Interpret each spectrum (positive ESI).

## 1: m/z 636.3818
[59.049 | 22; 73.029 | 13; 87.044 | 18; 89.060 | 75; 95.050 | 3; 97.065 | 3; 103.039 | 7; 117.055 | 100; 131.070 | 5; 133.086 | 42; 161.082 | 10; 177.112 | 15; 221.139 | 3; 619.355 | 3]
Likely COC(=O)COCCOCCOCCOCCOCCOCCOCCOCCOCCOCCOCCOCCO (C27H54O15, [M+NH4]+). Confidence 0.72. Retention 4.0 min.
Fragment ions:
- 177.112 = C8H17O4+ (*CCOCCOCCOCCO)
- 161.082 = C7H13O4+
- 133.086 = C6H13O3+ (*CCOCCOCCO)
- 131.070 = C6H11O3+
- 117.055 = C5H9O3+
- 103.039 = C4H7O3+
- 89.060 = C4H9O2+ (*CCOCCO)
- 87.044 = C4H7O2+
- 73.029 = C3H5O2+
- 59.049 = C3H7O+
Chance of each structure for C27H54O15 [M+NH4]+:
- COC(=O)COCCOCCOCCOCCOCCOCCOCCOCCOCCOCCOCCOCCO, p=72%
- O=C(O)CCOCCOCCOCCOCCOCCOCCOCCOCCOCCOCCOCCOCCO, p=6%
- not listed, p=22%

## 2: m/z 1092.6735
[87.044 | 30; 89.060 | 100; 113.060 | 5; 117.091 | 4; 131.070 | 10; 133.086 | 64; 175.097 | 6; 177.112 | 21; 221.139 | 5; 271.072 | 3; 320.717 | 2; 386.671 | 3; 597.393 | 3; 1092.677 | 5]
Likely OCCOCCOCCOCCOCCOCCOCCOCCOCCOCCOCCOCCOCCOCCOCCOCCOCCOCCOCCOCCOCCOCCOCCOCCO (C48H98O25, [M+NH4]+). Confidence 0.71. Retention 4.2 min.
Fragment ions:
- 1092.677 = precursor
- 221.139 = C10H21O5+ (*CCOCCOCCOCCOCCO)
- 177.112 = C8H17O4+ (*CCOCCOCCOCCO)
- 175.097 = C8H15O4+
- 133.086 = C6H13O3+ (*CCOCCOCCO)
- 131.070 = C6H11O3+
- 113.060 = C6H9O2+
- 89.060 = C4H9O2+ (*CCOCCO)
- 87.044 = C4H7O2+
Chance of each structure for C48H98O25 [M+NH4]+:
- OCCOCCOCCOCCOCCOCCOCCOCCOCCOCCOCCOCCOCCOCCOCCOCCOCCOCCOCCOCCOCCOCCOCCOCCO, p=71%
- not listed, p=29%

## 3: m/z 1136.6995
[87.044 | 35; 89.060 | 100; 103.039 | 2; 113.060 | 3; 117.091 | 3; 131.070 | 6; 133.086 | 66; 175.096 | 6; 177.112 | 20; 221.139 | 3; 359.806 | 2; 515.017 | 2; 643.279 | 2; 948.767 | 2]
[M+NH4]+ of C50H102O26; best candidate, uncertain: OCCOCCOCCOCCOCCOCCOCCOCCOCCOCCOCCOCCOCCOCCOCCOCCOCCOCCOCCOCCOCCOCCOCCOCCOCCO. Confidence 0.67. Retention 4.2 min.
Fragment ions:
- 177.112 = C8H17O4+
- 175.096 = C8H15O4+
- 133.086 = C6H13O3+
- 131.070 = C6H11O3+
- 89.060 = C4H9O2+
- 87.044 = C4H7O2+
Chance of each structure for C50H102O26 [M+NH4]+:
- OCCOCCOCCOCCOCCOCCOCCOCCOCCOCCOCCOCCOCCOCCOCCOCCOCCOCCOCCOCCOCCOCCOCCOCCOCCO, p=67%
- not listed, p=33%

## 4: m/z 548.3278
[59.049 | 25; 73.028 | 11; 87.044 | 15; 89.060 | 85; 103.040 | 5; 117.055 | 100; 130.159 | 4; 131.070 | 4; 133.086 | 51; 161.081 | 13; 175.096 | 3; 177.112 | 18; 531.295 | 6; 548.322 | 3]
Likely COC(=O)COCCOCCOCCOCCOCCOCCOCCOCCOCCOCCO (C23H46O13, [M+NH4]+). Confidence 0.71. Retention 3.9 min.
Fragment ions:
- 548.322 = precursor
- 177.112 = C8H17O4+ (*CCOCCOCCOCCO)
- 161.081 = C7H13O4+
- 133.086 = C6H13O3+ (*CCOCCOCCO)
- 131.070 = C6H11O3+
- 117.055 = C5H9O3+
- 103.040 = C4H7O3+
- 89.060 = C4H9O2+ (*CCOCCO)
- 87.044 = C4H7O2+
- 73.028 = C3H5O2+
- 59.049 = C3H7O+
Chance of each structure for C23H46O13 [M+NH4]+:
- COC(=O)COCCOCCOCCOCCOCCOCCOCCOCCOCCOCCO, p=71%
- O=C(O)CCOCCOCCOCCOCCOCCOCCOCCOCCOCCOCCO, p=4%
- not listed, p=25%

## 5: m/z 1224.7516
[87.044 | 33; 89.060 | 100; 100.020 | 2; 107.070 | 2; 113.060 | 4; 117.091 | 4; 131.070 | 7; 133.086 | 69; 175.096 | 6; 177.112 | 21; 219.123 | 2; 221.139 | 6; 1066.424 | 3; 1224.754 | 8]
Ion C54H114NO28+, likely [M+NH4]+ of C54H110O28; structure open. Confidence 0.76. Retention 4.3 min.
Fragment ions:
- 1224.754 = precursor
- 221.139 = C10H21O5+
- 177.112 = C8H17O4+
- 175.096 = C8H15O4+
- 133.086 = C6H13O3+
- 131.070 = C6H11O3+
- 117.091 = C6H13O2+
- 113.060 = C6H9O2+
- 89.060 = C4H9O2+
- 87.044 = C4H7O2+
Chance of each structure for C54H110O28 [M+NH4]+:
- heptacosaethylene glycol, OCCOCCOCCOCCOCCOCCOCCOCCOCCOCCOCCOCCOCCOCCOCCOCCOCCOCCOCCOCCOCCOCCOCCOCCOCCOCCOCCO, p=43%
- not listed, p=57%

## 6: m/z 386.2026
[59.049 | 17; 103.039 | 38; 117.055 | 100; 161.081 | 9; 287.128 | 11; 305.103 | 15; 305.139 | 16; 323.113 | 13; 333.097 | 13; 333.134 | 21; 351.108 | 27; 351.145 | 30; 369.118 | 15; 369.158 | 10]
[M+NH4]+ of C15H28O10; a weak lead is COC(=O)COCCOCCOCCOCCOCCOCC(=O)O or something close to it. Some main peaks are unassigned, so the spectrum may be mixed. Retention 3.6 min.

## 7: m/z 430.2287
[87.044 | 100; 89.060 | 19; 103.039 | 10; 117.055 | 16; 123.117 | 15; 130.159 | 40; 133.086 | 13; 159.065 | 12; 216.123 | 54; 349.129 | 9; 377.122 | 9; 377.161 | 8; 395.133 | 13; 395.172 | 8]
Composition C17H36NO11+; not identified further. A better scan would help confirm this. Confidence 0.96. Retention 3.7 min.
Fragment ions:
- 216.123 = C10H18NO4+
- 159.065 = C7H11O4+
- 133.086 = C6H13O3+
- 123.117 = C9H15+
- 117.055 = C5H9O3+
- 103.039 = C4H7O3+
- 89.060 = C4H9O2+
- 87.044 = C4H7O2+

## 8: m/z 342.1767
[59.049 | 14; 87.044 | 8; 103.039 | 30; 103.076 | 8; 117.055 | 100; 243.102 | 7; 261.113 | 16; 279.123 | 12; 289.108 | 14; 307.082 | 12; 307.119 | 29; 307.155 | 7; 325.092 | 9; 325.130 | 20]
[M+NH4]+ of C13H24O9; a weak lead is COC(=O)COCCOCCOCCOCCOCC(=O)O or something close to it. Likely class: Carboxylic acids and derivatives. Confidence 0.50. Retention 3.4 min.
Fragment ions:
- 117.055 = C5H9O3+
- 103.076 = C5H11O2+
- 103.039 = C4H7O3+
- 87.044 = C4H7O2+
- 59.049 = C3H7O+
Chance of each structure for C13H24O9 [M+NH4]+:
- COC(=O)COCCOCCOCCOCCOCC(=O)O, p=24%
- not listed, p=76%

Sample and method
Species named by the depositors: Cyanobacteria
Mass spectrometer: Q Exactive
Preparation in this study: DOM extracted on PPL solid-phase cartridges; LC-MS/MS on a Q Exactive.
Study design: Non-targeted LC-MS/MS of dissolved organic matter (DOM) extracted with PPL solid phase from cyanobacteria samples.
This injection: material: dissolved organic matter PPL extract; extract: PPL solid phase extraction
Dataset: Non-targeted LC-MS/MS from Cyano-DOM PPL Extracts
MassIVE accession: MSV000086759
